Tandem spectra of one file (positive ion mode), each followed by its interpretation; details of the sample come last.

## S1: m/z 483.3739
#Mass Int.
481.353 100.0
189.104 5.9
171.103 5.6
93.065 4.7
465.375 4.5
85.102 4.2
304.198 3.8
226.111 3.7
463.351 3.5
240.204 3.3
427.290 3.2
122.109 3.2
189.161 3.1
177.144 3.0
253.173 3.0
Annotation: Best ion formula, uncertain: C30H52NaO3+. Another ion of the same compound would help confirm this. tR 464 s.

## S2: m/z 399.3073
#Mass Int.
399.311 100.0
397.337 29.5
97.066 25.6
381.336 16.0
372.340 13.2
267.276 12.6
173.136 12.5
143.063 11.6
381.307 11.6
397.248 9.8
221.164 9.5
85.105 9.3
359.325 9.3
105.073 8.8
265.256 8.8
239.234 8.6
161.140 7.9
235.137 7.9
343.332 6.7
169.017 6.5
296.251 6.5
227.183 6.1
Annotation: The ion is C23H43O5+. This scan alone may not settle the call. tR 463 s.

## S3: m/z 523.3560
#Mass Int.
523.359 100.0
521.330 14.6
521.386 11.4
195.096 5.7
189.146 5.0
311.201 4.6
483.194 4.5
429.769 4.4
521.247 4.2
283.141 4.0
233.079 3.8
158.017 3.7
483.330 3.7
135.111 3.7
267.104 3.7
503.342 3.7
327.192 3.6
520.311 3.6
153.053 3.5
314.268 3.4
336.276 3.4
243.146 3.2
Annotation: The ion is C28H52NaO7+. Another ion of the same compound would help confirm this. tR 466 s.

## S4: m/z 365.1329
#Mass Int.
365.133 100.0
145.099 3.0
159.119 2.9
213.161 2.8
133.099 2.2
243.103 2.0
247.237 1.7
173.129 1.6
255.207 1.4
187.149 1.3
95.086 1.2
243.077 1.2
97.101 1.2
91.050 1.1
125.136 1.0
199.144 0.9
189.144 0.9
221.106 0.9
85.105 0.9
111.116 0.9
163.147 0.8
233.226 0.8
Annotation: The ion is C20H22NaO5+. Another ion of the same compound would help confirm this. tR 475 s.

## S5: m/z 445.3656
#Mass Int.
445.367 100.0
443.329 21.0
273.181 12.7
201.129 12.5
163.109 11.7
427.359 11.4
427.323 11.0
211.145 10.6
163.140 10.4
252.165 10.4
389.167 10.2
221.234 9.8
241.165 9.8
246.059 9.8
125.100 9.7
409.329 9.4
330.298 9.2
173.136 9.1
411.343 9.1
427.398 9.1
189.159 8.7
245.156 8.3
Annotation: Best ion formula, uncertain: C29H49O3+. This scan alone may not settle the call. tR 476 s.

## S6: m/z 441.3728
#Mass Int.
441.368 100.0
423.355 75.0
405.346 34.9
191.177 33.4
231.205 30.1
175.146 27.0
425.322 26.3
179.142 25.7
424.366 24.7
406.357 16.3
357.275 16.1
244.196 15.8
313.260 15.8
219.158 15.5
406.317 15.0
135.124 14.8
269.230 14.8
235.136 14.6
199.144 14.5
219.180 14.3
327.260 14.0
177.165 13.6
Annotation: The ion is C30H49O2+. This scan alone may not settle the call. Some main peaks are unassigned, so the spectrum may be mixed. tR 454 s.

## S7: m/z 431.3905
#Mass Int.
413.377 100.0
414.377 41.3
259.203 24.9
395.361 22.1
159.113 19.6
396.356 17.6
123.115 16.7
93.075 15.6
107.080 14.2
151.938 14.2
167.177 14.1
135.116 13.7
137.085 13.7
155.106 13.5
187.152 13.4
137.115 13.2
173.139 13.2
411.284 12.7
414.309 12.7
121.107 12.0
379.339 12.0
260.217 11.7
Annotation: Best ion formula, uncertain: C29H51O2+. This scan alone may not settle the call. Some main peaks are unassigned, so the spectrum may be mixed. tR 472 s.

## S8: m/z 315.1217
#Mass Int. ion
149.061 100.0 C9H9O2+
105.033 16.0 C7H5O+ benzoyl
150.068 12.8
313.272 12.7
151.072 8.6
279.259 7.8
105.003 7.6
270.058 6.5
277.221 6.5
206.090 4.6
Annotation: Likely Diethylene glycol dibenzoate, O=C(OCCOCCOC(=O)c1ccccc1)c1ccccc1 (C18H18O5, [M+H]+). This scan alone may not settle the call. Estimated probability 0.75. tR 464 s.
Possible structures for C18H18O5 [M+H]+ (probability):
  Diethylene glycol dibenzoate, O=C(OCCOCCOC(=O)c1ccccc1)c1ccccc1: 0.75
  something else: 0.25

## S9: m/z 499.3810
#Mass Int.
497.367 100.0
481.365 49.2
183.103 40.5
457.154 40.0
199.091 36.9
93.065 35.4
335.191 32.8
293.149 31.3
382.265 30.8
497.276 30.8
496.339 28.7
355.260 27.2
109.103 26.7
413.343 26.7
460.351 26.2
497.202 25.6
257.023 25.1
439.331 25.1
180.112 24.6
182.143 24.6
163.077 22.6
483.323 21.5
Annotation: By mass alone: 109.103 C8H13+. tR 476 s.

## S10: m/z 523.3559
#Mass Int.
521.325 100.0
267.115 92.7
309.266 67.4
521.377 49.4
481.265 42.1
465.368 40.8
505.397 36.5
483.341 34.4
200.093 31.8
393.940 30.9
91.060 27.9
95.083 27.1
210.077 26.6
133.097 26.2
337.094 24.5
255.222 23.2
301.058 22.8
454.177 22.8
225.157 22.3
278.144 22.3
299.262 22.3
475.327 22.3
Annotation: The ion is C28H52NaO7+. Another ion of the same compound would help confirm this. tR 463 s.

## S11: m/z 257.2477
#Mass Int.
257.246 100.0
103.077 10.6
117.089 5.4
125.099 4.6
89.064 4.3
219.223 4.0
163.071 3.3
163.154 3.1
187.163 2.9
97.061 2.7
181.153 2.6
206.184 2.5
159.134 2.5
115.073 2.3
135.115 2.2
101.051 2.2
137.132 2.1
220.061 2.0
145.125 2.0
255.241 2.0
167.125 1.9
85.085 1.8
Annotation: Best ion formula, uncertain: C16H33O2+. tR 454 s.

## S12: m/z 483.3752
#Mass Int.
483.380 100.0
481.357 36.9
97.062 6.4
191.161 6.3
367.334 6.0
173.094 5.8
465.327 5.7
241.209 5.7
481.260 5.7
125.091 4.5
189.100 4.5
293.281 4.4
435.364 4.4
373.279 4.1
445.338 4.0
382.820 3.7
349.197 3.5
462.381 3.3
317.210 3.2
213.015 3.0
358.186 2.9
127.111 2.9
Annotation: Best ion formula, uncertain: C30H52NaO3+. Another ion of the same compound would help confirm this. tR 469 s.

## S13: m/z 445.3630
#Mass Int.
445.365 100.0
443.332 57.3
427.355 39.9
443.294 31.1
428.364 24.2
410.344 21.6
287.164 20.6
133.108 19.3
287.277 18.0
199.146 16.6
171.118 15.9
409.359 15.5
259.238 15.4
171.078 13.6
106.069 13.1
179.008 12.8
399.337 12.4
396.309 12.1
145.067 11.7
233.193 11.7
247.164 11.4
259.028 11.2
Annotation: Best ion formula, uncertain: C29H49O3+. This scan alone may not settle the call. tR 477 s.

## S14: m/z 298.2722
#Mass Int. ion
257.248 100.0 C16H33O2+
239.235 33.6 C16H31O+
240.238 21.3
258.227 14.4
257.186 13.4
275.246 13.1
123.113 11.2
89.064 9.7
276.201 8.8
280.240 8.8
97.094 8.1
181.139 7.8
277.051 7.7
95.091 7.2
109.105 7.2
243.201 7.2
185.142 6.1
296.246 5.9
258.259 5.0
258.188 3.3
Annotation: Best ion formula, uncertain: C18H36NO2+. Estimated probability 0.75. tR 459 s.
Possible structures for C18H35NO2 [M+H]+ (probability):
  Cassine, CC(=O)CCCCCCCCCCC1CCC(O)C(C)N1: 0.11
  something else: 0.89

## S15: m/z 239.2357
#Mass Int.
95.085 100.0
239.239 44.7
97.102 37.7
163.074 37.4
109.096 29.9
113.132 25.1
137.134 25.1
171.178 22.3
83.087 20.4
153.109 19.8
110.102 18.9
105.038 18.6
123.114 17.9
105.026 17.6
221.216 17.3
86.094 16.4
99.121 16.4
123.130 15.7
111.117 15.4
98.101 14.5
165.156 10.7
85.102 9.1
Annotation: The ion is C16H31O+. This scan alone may not settle the call. Some main peaks are unassigned, so the spectrum may be mixed. tR 457 s.

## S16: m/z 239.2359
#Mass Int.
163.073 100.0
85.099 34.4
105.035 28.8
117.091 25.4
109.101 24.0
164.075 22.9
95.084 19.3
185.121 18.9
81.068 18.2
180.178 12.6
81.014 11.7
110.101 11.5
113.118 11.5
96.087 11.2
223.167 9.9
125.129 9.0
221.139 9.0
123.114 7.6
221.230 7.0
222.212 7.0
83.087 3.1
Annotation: The ion is C16H31O+. This scan alone may not settle the call. Some main peaks are unassigned, so the spectrum may be mixed. tR 459 s.

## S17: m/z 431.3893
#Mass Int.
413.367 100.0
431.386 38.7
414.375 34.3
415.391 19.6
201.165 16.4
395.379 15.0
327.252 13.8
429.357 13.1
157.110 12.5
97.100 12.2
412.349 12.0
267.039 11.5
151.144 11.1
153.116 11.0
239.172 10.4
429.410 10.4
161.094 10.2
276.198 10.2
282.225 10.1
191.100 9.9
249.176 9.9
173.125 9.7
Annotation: Best ion formula, uncertain: C29H51O2+. This scan alone may not settle the call. Some main peaks are unassigned, so the spectrum may be mixed. tR 475 s.

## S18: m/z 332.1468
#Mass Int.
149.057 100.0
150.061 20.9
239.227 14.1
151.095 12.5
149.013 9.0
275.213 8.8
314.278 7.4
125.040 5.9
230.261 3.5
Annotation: Best ion formula, uncertain: C18H22NO5+. This scan alone may not settle the call. Some main peaks are unassigned, so the spectrum may be mixed. tR 452 s.

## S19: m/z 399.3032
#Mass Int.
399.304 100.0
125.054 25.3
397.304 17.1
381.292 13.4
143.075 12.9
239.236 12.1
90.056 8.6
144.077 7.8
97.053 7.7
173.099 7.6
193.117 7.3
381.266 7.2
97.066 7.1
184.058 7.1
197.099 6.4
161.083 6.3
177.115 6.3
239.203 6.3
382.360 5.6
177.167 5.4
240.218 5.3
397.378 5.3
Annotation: Mass differences fit H2O to 381.292. By mass alone: 90.056 C3H8NO2+. tR 460 s.

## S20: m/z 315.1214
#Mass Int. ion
149.060 100.0 C9H9O2+
105.035 19.9 C7H5O+ benzoyl
150.066 14.2
225.032 8.1
175.106 7.3
151.057 6.7
313.268 6.5
145.049 5.4 C6H9O4+
241.142 3.7
Annotation: Likely Diethylene glycol dibenzoate, O=C(OCCOCCOC(=O)c1ccccc1)c1ccccc1 (C18H18O5, [M+H]+). Estimated probability 0.73. tR 465 s.
Possible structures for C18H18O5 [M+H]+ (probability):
  Diethylene glycol dibenzoate, O=C(OCCOCCOC(=O)c1ccccc1)c1ccccc1: 0.73
  something else: 0.27

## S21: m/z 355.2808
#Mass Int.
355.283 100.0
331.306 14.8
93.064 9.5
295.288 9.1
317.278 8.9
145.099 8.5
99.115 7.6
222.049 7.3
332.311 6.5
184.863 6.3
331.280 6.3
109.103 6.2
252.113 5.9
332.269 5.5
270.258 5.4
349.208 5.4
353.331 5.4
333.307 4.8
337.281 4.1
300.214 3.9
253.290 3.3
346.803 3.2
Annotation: Best ion formula, uncertain: C21H39O4+. This scan alone may not settle the call. tR 467 s.

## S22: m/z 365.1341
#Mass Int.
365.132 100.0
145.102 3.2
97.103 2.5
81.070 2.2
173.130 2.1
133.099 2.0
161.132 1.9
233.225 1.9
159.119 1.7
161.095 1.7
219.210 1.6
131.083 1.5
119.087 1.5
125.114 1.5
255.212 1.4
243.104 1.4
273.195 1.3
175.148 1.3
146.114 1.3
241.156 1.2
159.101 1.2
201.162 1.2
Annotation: The ion is C20H22NaO5+. Another ion of the same compound would help confirm this. tR 476 s.

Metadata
Source given for the study: environmental samples
Acquired on: maXis
Sample metadata: treatment: cadaver decomposition; setting: temperate forest facility; method: reverse phase C18, positive ESI, maXis II; material: soil swab near human cadaver
Dataset: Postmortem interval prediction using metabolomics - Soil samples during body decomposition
